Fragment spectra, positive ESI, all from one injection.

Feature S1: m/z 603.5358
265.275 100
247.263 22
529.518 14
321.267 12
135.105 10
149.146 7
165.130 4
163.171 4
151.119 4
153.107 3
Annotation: Ion formula probably C39H71O4+. A better scan would help confirm this. Much of the strong signal is not assigned to this ion. RT 21.2 min.

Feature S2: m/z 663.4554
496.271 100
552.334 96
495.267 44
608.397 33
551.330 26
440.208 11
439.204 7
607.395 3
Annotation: Assigned ions: 551.330 C34H48O4P+, 495.267 C30H40O4P+, 439.204 C26H32O4P+. Likely Tris(2,4-di-tert-butylphenyl)phosphate, CC(C)(C)c1ccc(OP(=O)(Oc2ccc(C(C)(C)C)cc2C(C)(C)C)Oc2ccc(C(C)(C)C)cc2C(C)(C)C)c(C(C)(C)C)c1 (C42H63O4P, [M+H]+). RT 21.3 min.

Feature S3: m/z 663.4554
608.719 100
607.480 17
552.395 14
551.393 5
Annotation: Composition C42H64O4P+; not identified further. A better scan would help confirm this. Much of the strong signal is not assigned to this ion. RT 21.3 min.

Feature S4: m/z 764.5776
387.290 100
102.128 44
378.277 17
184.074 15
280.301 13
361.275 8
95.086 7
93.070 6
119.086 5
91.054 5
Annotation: Fragments with one fitting formula: 102.128 C6H16N+, 95.086 C7H11+, 93.070 C7H9+. RT 21.3 min.

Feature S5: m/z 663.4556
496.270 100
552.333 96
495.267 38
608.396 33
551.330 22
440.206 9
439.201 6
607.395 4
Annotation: Fragments: 551.330 C34H48O4P+, 495.267 C30H40O4P+. Likely Tris(2,4-di-tert-butylphenyl)phosphate, CC(C)(C)c1ccc(OP(=O)(Oc2ccc(C(C)(C)C)cc2C(C)(C)C)Oc2ccc(C(C)(C)C)cc2C(C)(C)C)c(C(C)(C)C)c1 (C42H63O4P, [M+H]+). RT 21.5 min.

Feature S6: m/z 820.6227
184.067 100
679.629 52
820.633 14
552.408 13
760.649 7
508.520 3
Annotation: Ion formula probably C48H87NO7P+. Much of the strong signal is not assigned to this ion. RT 21.7 min.

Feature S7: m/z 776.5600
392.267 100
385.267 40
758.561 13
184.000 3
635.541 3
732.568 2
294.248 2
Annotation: Ion formula probably C45H79NO7P+. A better scan would help confirm this. RT 21.8 min.

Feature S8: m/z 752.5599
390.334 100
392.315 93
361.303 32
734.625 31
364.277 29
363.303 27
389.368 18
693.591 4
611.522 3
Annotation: Ion formula probably C43H79NO7P+. RT 21.8 min.

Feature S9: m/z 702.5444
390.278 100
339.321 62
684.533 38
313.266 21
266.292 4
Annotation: Losses from the precursor: H2O to 684.533. Peaks explained: 684.533 C39H75NO6P+, 390.278 C20H41NO4P+. Likely the lipid PE O-34:2 (C39H76NO7P, [M+H]+). RT 21.8 min.

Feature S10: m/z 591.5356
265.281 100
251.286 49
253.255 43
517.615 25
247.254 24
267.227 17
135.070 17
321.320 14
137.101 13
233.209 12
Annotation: Ion formula probably C38H71O4+. A better scan would help confirm this. Much of the strong signal is not assigned to this ion. RT 21.9 min.

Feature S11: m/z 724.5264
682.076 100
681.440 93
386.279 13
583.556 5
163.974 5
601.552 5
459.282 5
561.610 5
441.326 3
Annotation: Composition C39H76NNaO7P+; not identified further. A better scan would help confirm this. Much of the strong signal is not assigned to this ion. RT 21.9 min.

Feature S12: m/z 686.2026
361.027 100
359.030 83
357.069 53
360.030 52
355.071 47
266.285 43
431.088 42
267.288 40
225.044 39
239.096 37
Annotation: Likely siloxane background ion. RT 21.9 min.

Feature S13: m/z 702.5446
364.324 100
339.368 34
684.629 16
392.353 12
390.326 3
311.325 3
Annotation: Ion formula probably C39H77NO7P+. A better scan would help confirm this. RT 22.0 min.

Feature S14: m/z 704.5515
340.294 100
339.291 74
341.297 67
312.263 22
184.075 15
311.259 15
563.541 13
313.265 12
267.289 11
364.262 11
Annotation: No annotation. RT 22.0 min.

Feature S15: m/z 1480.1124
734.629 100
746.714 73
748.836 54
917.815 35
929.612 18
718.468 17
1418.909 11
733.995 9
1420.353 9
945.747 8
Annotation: Ion formula probably C84H157N2O14P2+. This ion alone may not settle the call. Much of the strong signal is not assigned to this ion. RT 22.1 min.

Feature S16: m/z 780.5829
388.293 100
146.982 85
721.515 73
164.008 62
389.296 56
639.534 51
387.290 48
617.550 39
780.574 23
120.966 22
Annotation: Unassigned. RT 22.1 min.

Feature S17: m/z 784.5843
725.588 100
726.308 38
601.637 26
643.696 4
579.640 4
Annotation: Ion formula probably C42H84NNaO8P+. A better scan would help confirm this. RT 22.1 min.

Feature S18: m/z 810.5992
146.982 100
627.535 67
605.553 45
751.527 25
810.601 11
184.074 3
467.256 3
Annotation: Losses from the precursor: C3H9N to 751.527. Composition C44H86NNaO8P+; not identified further. A better scan would help confirm this. RT 22.2 min.

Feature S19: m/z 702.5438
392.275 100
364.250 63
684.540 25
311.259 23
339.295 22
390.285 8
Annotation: Ion formula probably C39H77NO7P+. A better scan would help confirm this. RT 22.2 min.

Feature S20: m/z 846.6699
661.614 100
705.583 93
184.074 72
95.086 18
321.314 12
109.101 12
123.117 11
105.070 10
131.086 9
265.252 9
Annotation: Fragments with one fitting formula: 131.086 C10H11+, 123.117 C9H15+, 109.101 C8H13+, 95.086 C7H11+. RT 22.3 min.

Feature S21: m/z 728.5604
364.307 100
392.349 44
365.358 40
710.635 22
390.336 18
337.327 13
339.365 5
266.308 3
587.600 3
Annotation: Ion formula probably C41H79NO7P+. A better scan would help confirm this. RT 22.4 min.

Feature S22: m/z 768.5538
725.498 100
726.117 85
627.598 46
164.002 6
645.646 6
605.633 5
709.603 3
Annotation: Composition C41H80NNaO8P+; not identified further. A better scan would help confirm this. RT 22.5 min.

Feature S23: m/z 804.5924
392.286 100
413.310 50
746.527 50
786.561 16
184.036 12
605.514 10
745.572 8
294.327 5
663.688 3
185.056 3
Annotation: Ion formula probably C47H83NO7P+. A better scan would help confirm this. RT 22.5 min.

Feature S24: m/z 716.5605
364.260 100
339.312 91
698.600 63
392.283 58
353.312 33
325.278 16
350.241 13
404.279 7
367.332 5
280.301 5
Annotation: Ion formula probably C40H79NO7P+. A better scan would help confirm this. RT 22.6 min.

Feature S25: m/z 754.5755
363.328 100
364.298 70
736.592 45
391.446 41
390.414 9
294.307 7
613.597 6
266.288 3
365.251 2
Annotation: Ion formula probably C43H81NO7P+. Class: Glycerophospholipids. RT 22.6 min.

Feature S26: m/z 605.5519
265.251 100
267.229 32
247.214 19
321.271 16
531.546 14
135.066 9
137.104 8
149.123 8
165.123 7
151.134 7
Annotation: Ion formula probably C39H73O4+. A better scan would help confirm this. RT 22.6 min.

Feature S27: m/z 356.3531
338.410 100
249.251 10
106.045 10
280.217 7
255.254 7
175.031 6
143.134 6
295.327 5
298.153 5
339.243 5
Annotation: Composition C22H46NO2+; not identified further. Much of the strong signal is not assigned to this ion. RT 22.7 min.

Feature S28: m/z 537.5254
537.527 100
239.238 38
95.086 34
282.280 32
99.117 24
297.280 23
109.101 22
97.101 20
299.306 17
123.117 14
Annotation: Fragments with one fitting formula: 123.117 C9H15+, 109.101 C8H13+, 99.117 C7H15+, 97.101 C7H13+, 95.086 C7H11+. RT 22.7 min.

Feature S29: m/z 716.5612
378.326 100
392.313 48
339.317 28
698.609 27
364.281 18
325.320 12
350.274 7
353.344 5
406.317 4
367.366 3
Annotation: Ion formula probably C40H79NO7P+. A better scan would help confirm this. RT 22.7 min.

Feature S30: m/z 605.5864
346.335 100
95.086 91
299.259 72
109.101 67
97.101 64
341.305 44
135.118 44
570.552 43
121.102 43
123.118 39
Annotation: Likely inorganic or metal-containing ion. A better scan would help confirm this. RT 22.8 min.

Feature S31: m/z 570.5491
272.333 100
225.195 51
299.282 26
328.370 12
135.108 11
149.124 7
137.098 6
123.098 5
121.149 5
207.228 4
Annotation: Ion formula probably C35H72NO4+. A better scan would help confirm this. Much of the strong signal is not assigned to this ion. RT 22.8 min.

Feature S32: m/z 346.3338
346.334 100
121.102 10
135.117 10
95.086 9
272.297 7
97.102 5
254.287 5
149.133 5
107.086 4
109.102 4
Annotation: Fragments with one fitting formula: 135.117 C10H15+, 121.102 C9H13+, 109.102 C8H13+, 107.086 C8H11+, 97.102 C7H13+, 95.086 C7H11+. RT 22.9 min.

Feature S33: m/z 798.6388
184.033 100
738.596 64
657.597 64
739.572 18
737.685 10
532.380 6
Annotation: Ion formula probably C46H89NO7P+. RT 22.9 min.

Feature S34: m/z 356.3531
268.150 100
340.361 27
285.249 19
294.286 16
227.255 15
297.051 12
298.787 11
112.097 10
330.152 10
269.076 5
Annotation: Composition C22H46NO2+; not identified further. Much of the strong signal is not assigned to this ion. RT 23.0 min.

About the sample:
Organism: Homo sapiens
Mass spectrometer: LTQ Orbitrap Velos
Material: cells
Time: 48 h
Strain: HEK293T
Data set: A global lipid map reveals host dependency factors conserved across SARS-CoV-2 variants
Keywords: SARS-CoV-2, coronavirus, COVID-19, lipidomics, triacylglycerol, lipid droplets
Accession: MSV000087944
